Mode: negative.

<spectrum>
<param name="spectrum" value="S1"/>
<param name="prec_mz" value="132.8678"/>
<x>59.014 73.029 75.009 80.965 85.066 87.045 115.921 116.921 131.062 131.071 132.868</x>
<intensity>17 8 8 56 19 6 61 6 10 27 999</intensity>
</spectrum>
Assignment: No confident match or formula. Retention time: 817 s. Collision energy 30.

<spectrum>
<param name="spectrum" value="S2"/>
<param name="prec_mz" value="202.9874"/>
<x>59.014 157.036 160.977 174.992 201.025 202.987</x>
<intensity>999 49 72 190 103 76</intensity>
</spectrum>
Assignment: Precursor loses CO to 174.992. Low-mass fragments fit 59.014 C2H3O2-. Formula candidates: C3H9O6P2-, score 0.20. Retention time: 810 s. Collision energy 30.

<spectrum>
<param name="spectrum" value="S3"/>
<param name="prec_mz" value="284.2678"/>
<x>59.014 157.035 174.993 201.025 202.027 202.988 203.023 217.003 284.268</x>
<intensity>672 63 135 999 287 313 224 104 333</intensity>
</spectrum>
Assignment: The ion is C18H35O2-. The selected precursor is its M+1 isotope peak. The spectrum may be mixed. Retention time: 823 s. Collision energy 30.

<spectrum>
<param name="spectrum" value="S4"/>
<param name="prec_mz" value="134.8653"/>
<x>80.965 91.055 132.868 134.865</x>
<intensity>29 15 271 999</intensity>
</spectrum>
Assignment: Reads as inorganic or metal-containing ion. Retention time: 821 s. Collision energy 30.

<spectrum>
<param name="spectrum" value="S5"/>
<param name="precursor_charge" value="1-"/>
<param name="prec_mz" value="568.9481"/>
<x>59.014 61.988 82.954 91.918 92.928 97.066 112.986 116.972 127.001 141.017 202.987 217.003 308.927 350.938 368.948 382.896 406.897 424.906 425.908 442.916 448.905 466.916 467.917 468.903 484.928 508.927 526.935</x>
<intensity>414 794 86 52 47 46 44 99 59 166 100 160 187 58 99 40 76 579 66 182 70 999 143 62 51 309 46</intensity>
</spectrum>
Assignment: Reads as inorganic or metal-containing ion. Retention time: 808 s. Collision energy 30.

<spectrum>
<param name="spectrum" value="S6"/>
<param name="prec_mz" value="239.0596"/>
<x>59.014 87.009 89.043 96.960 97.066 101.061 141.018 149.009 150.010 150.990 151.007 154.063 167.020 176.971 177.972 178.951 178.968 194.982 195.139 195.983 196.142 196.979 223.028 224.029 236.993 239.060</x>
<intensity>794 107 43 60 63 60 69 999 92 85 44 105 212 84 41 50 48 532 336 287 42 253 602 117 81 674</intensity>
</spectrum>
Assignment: Low-mass fragments fit 101.061 C5H9O2-, 97.066 C6H9O-, 87.009 C3H3O3-, 59.014 C2H3O2-. Formula candidates: C8H15O6S-, score 0.39. Retention time: 824 s. Collision energy 30.

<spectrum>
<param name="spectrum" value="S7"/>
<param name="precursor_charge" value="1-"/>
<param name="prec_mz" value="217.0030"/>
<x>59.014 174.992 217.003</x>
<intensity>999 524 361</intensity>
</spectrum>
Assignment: Precursor loses C2H2O to 174.992. Low-mass fragments fit 59.014 C2H3O2-. Retention time: 810 s. Collision energy 30.

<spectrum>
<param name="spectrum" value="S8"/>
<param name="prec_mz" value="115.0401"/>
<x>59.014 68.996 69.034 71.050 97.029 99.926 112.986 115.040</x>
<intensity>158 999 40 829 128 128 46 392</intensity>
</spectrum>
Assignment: Likely formula C5H8O3 ([M-H]-, ion C5H7O3-). Retention time: 816 s. Collision energy 30.

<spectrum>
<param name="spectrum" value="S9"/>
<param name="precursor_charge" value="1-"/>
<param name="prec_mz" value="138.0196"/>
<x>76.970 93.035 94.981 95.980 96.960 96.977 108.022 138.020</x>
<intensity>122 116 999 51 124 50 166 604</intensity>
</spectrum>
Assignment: The ion is C6H4NO3-. Much of the strong signal is not assigned to this ion. Retention time: 821 s. Collision energy 30.

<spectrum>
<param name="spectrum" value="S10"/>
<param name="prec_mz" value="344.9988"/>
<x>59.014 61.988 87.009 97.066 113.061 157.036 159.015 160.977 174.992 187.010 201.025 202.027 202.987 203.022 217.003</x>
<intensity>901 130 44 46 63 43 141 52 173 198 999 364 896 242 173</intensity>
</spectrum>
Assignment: Low-mass fragments fit 113.061 C6H9O2-, 59.014 C2H3O2-. Retention time: 811 s. Collision energy 30.

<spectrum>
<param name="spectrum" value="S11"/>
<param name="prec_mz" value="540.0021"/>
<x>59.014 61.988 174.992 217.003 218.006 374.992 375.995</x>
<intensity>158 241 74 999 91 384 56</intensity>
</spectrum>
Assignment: Low-mass fragments fit 59.014 C2H3O2-. Formula candidates: C19H14N3O12S2-, score 0.14. Retention time: 813 s. Collision energy 30.

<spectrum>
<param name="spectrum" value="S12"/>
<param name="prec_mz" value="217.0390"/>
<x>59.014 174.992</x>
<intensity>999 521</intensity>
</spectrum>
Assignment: Precursor loses C3H6 to 174.992. Low-mass fragments fit 59.014 C2H3O2-. Formula candidates: C5H13O7S-, score 0.16. The spectrum may be mixed. Retention time: 810 s. Collision energy 30.

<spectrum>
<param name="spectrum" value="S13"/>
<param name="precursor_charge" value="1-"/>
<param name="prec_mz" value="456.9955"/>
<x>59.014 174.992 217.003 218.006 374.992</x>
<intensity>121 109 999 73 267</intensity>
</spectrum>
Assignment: Reads as metal adduct ion. Retention time: 812 s. Collision energy 30.

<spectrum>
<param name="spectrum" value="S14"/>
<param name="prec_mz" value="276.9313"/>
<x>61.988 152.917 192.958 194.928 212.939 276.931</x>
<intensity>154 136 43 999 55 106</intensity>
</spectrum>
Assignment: Reads as inorganic or metal-containing ion. Retention time: 825 s. Collision energy 30.

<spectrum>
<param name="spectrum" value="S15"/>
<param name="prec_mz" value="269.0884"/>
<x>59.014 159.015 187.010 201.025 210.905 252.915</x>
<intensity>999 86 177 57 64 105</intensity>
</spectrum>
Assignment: Formula candidates: C9H17O9-, score 0.57; C10H21O4S2-, score 0.10. Assuming C9H17O9-: peaks explained: 201.025 C4H9O9-, 187.010 C3H7O9-, 159.015 C2H7O8-, 59.014 C2H3O2-. Retention time: 824 s. Collision energy 30.

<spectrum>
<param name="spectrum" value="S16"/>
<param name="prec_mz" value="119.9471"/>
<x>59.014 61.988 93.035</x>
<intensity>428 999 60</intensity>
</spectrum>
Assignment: Unassigned. Retention time: 820 s. Collision energy 30.

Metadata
Organism: Homo sapiens
Mass spectrometer: Thermo Q Exactive Orbitrap
Study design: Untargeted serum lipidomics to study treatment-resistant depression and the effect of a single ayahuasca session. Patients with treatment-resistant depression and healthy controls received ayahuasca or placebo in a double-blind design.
Sample: material: blood serum; treatment: ayahuasca; clinical group: healthy control; sample source: Blood serum; chromatography: Reversed phase; ACQUITY UPLC BEH C18 (50 x 2.1 mm, 1.7 µm)
Title: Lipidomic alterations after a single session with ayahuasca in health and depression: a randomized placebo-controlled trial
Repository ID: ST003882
